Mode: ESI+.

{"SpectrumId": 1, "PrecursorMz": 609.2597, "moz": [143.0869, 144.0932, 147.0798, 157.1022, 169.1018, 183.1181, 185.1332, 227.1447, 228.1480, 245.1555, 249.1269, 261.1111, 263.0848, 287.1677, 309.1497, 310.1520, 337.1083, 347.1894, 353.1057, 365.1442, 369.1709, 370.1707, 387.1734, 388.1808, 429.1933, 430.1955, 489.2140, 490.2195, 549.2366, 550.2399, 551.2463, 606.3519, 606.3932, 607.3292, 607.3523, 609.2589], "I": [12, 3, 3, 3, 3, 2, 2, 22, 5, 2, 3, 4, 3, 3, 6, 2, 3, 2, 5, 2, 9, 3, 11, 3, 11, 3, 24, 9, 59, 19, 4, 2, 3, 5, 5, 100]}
C28H42NaO13+; most likely C28H42O13 as [M+Na]+. No structure assigned. This scan alone may not settle the call. RT 5.2 min.
Fragment ions: 143.0869 C11H11+; 157.1022 C12H13+; 169.1018 C13H13+; 183.1181 C14H15+; 227.1447 C16H19O+; 287.1677 C18H23O3+; 337.1083 C11H22NaO10+; 369.1709 C20H26NaO5+; 609.2589 precursor

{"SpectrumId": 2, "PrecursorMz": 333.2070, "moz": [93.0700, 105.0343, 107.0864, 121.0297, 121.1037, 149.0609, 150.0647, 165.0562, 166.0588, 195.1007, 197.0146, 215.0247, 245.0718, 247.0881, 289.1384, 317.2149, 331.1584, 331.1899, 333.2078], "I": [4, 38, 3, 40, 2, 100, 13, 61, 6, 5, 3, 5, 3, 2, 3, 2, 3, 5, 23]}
Tentative composition C20H29O4+. This scan alone may not settle the call. RT 5.2 min.
Fragment ions: 105.0343 C7H5O+; 121.0297 C7H5O2+; 149.0609 C9H9O2+; 165.0562 C9H9O3+; 195.1007 C11H15O3+; 333.2078 precursor

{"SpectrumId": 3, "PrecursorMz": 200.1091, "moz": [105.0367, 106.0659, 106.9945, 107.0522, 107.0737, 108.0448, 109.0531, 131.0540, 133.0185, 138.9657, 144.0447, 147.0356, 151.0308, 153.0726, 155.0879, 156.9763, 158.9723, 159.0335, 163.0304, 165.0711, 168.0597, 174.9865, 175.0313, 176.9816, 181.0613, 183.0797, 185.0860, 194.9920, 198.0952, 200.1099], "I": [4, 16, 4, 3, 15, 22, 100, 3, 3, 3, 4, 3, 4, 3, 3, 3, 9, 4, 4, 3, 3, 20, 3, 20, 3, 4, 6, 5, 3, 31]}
C13H14NO+; most likely C13H13NO as [M+H]+. No structure assigned. Class: Benzene and substituted derivatives. RT 5.1 min.
Fragment ions: 106.0659 C7H8N+; 108.0448 C6H6NO+; 144.0447 C9H6NO+; 183.0797 C13H11O+

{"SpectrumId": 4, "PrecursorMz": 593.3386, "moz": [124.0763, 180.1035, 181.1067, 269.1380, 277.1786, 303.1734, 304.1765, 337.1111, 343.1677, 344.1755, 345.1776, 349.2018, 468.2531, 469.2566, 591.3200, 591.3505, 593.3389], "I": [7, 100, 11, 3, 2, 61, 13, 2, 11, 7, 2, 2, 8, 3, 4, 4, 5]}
[M+H]+ of C33H44N4O6; best candidate, uncertain: Urobilinogen, CCC1=C(C)C(Cc2[nH]c(Cc3[nH]c(CC4NC(=O)C(C)=C4CC)c(C)c3CCC(=O)O)c(CCC(=O)O)c2C)NC1=O. Class: Tetrapyrroles and derivatives. RT 5.3 min.
Possible structures for C33H44N4O6 [M+H]+ (probability): Urobilinogen, CCC1=C(C)C(Cc2[nH]c(Cc3[nH]c(CC4NC(=O)C(C)=C4CC)c(C)c3CCC(=O)O)c(CCC(=O)O)c2C)NC1=O 0.65; CCC1=C(C)C(Cc2[nH]c(Cc3[nH]c(CC4NC(=O)C(CC)=C4C)c(C)c3CCC(=O)O)c(CCC(=O)O)c2C)NC1=O 0.06; something else 0.29
Fragment ions: 124.0763 C7H10NO+; 180.1035 C10H14NO2+; 344.1755 C22H22N3O+; 593.3389 precursor

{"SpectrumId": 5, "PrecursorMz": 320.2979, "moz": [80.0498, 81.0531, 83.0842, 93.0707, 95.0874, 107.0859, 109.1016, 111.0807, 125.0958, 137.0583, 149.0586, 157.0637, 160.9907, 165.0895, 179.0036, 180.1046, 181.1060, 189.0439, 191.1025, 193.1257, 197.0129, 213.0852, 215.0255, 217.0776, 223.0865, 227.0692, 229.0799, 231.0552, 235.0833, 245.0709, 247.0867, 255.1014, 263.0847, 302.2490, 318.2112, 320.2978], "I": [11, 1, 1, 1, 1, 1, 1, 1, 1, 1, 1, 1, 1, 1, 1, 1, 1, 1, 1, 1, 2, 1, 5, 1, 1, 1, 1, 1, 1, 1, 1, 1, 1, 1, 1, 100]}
C21H38NO+; most likely C21H38NO as [M]+. No structure assigned. Class: Pyridines and derivatives. This scan alone may not settle the call. RT 5.3 min.
Possible structures for C21H38NO [M]+ (probability): 16-pyridin-1-ium-1-ylhexadecan-1-ol, OCCCCCCCCCCCCCCCC[n+]1ccccc1 0.15; something else 0.85
Fragment ions: 80.0498 C5H6N+; 83.0842 C6H11+; 93.0707 C7H9+; 95.0874 C7H11+; 107.0859 C8H11+; 109.1016 C8H13+; 111.0807 C7H11O+; 125.0958 C8H13O+; 320.2978 precursor

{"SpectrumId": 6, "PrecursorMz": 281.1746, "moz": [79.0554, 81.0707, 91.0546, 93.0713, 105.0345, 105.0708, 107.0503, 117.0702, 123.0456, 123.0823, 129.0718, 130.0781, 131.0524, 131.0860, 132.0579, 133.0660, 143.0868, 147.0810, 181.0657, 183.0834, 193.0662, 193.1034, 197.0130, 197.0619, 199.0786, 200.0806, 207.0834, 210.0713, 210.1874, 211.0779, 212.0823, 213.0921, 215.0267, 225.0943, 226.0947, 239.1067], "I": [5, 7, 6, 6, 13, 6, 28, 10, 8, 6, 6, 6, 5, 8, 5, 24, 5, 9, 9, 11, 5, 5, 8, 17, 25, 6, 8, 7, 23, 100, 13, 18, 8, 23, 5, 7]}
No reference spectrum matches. No formula scored well. Fragments with one fitting formula: 123.0823 C8H11O+, 93.0713 C7H9+, 81.0707 C6H9+, 79.0554 C6H7+. RT 5.0 min.

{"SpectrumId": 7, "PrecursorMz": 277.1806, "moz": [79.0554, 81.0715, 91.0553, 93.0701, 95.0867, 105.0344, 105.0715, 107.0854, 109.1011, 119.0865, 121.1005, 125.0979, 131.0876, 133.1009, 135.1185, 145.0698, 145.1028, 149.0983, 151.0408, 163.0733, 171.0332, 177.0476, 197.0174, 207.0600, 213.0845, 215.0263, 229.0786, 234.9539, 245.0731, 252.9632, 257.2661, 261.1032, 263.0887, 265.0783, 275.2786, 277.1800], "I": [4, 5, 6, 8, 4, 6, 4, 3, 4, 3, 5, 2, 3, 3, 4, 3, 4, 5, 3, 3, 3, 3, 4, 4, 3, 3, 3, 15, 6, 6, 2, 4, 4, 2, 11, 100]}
Tentative composition C17H25O3+. RT 5.2 min.

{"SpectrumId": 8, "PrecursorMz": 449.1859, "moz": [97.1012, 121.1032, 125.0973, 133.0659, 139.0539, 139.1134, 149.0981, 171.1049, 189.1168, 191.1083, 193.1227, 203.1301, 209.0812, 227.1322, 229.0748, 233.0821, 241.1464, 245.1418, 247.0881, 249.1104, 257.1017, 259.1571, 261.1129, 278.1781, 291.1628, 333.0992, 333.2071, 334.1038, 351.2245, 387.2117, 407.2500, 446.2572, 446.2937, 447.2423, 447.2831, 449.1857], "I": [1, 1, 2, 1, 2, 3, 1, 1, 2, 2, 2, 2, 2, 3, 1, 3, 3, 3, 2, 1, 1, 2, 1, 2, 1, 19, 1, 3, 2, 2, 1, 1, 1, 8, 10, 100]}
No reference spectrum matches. No formula scored well. Fragments with one fitting formula: 121.1032 C9H13+, 97.1012 C7H13+. RT 5.0 min.

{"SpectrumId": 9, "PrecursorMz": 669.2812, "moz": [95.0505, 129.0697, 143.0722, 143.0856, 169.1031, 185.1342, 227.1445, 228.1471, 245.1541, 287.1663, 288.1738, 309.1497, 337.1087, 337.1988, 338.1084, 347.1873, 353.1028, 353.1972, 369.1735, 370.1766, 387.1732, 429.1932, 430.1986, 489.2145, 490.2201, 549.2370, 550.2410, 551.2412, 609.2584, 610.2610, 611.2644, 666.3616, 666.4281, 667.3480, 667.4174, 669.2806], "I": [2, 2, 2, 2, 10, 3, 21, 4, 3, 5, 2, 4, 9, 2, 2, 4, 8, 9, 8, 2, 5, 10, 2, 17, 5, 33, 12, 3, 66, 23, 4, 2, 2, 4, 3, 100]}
Tentative composition C30H46NaO15+. This scan alone may not settle the call. RT 5.3 min.
Fragment ions: 169.1031 C13H13+; 185.1342 C14H17+; 227.1445 C16H19O+; 287.1663 C18H23O3+; 369.1735 C15H29O10+; 669.2806 precursor

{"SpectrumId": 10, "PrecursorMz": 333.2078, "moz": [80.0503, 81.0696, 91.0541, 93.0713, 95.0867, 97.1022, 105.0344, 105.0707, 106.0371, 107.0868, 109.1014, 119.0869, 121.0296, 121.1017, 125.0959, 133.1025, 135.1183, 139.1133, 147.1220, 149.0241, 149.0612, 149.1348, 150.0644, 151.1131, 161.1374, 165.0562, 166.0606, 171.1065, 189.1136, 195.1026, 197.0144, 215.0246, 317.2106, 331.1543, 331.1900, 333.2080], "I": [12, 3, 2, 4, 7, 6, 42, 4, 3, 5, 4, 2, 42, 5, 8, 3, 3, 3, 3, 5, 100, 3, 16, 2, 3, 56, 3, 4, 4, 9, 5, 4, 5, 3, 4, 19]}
Tentative composition C20H29O4+. This scan alone may not settle the call. RT 5.2 min.
Fragment ions: 93.0713 C7H9+; 95.0867 C7H11+; 97.1022 C7H13+; 105.0344 C7H5O+; 105.0707 C8H9+; 107.0868 C8H11+; 121.0296 C7H5O2+; 121.1017 C9H13+; 125.0959 C8H13O+; 149.0241 C8H5O3+; 149.0612 C9H9O2+; 165.0562 C9H9O3+; 189.1136 C9H17O4+; 195.1026 C11H15O3+; 333.2080 precursor

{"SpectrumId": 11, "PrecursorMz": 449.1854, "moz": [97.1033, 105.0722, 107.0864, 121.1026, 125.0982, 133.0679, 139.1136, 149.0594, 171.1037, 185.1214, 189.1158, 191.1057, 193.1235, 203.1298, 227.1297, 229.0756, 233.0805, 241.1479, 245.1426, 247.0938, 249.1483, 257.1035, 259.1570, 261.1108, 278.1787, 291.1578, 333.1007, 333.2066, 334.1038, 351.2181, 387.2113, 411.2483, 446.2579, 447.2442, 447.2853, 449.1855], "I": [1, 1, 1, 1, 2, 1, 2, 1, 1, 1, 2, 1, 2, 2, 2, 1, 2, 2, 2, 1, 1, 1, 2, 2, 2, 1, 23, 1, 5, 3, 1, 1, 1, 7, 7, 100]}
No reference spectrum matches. No formula scored well. Fragments with one fitting formula: 139.1136 C9H15O+, 121.1026 C9H13+. RT 5.0 min.

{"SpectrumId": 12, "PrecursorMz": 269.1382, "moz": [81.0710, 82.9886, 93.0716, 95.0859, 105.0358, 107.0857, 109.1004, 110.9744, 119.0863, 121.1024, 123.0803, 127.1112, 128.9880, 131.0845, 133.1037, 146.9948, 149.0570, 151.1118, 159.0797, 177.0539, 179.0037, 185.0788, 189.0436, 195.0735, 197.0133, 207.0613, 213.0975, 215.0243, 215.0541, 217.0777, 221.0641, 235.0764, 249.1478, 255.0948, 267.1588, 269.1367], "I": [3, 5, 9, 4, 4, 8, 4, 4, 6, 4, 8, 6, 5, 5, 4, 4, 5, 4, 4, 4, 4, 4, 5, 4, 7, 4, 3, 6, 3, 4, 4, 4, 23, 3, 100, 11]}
Tentative composition C14H21O5+. This scan alone may not settle the call. Some main peaks are unassigned, so the spectrum may be mixed. RT 5.3 min.

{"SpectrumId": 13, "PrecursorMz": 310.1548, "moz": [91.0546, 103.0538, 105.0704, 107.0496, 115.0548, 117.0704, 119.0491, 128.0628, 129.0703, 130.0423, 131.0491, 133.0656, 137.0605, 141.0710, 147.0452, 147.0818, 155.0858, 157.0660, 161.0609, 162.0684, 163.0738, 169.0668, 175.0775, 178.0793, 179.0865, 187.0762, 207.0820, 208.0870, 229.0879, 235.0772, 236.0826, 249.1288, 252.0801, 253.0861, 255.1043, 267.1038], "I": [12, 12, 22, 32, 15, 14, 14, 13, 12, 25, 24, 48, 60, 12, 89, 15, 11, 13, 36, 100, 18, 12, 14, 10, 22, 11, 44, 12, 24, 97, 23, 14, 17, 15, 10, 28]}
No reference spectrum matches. Ranked ion formulas (unconfirmed): C18H20N3O2+ 0.77. The first would be C18H19N3O2 as [M+H]+. If C18H20N3O2+: peaks explained: 235.0772 C16H11O2+, 207.0820 C15H11O+, 187.0762 C12H11O2+, 179.0865 C14H11+, 175.0775 C11H11O2+, 169.0668 C12H9O+, 161.0609 C10H9O2+, 157.0660 C11H9O+, 155.0858 C12H11+, 147.0818 C10H11O+, 147.0452 C9H7O2+, 141.0710 C11H9+, 137.0605 C8H9O2+, 133.0656 C9H9O+, 131.0491 C9H7O+, 129.0703 C10H9+, 119.0491 C8H7O+, 117.0704 C9H9+, 115.0548 C9H7+, 107.0496 C7H7O+, 105.0704 C8H9+, 103.0538 C8H7+, 91.0546 C7H7+. RT 5.3 min.

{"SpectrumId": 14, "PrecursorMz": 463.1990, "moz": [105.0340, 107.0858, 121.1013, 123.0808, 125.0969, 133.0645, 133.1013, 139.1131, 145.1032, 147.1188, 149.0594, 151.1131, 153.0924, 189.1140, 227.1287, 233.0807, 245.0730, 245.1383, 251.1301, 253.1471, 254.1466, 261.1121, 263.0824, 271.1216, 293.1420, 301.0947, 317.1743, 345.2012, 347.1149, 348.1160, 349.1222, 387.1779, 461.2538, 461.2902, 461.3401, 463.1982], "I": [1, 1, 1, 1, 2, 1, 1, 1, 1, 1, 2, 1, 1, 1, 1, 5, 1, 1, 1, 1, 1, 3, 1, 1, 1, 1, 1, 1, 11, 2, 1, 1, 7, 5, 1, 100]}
Ion formula C22H32NaO9+; adduct and structure open. This scan alone may not settle the call. RT 5.3 min.

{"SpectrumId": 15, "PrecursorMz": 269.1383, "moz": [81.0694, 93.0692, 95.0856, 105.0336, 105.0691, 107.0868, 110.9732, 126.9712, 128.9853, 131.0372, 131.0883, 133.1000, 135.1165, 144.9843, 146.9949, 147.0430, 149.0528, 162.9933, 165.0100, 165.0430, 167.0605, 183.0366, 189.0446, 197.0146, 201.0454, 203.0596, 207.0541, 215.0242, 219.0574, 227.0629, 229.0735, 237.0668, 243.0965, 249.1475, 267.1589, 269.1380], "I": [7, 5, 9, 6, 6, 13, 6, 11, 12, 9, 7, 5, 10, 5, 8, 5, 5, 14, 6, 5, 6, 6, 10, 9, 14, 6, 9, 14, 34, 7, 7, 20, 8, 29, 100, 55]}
Tentative composition C14H21O5+. This scan alone may not settle the call. Some main peaks are unassigned, so the spectrum may be mixed. RT 5.4 min.

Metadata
Species: Homo sapiens
MS platform: impact
Study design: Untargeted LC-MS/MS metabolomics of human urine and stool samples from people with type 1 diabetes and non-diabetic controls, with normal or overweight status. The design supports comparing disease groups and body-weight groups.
This injection: method: C18 RP-UHPLC, positive mode, Bruker Maxis Impact; material: Stool
Dataset: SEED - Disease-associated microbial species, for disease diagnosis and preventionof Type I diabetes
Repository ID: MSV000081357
